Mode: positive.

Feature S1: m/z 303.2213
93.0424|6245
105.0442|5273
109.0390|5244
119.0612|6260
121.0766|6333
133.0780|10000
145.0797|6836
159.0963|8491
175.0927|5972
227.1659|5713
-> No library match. No confident formula. Eluted at 5.6 min.

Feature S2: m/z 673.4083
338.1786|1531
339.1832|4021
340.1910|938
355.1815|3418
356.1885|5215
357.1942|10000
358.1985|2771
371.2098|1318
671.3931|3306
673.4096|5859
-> Tentative composition C40H58NaO7+. This ion alone may not settle the call. Eluted at 5.6 min.

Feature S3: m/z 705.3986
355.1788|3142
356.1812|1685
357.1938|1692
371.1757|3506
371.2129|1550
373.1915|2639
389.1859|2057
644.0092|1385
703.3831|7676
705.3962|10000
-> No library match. No confident formula. Eluted at 5.7 min.

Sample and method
MS platform: maXis
This injection: extract: dichloromethane-methanol (1:1); run type: standard; method: C18 reverse phase, ESI positive, maXis
Title: Sarcophyton coral samples from Palau
MassIVE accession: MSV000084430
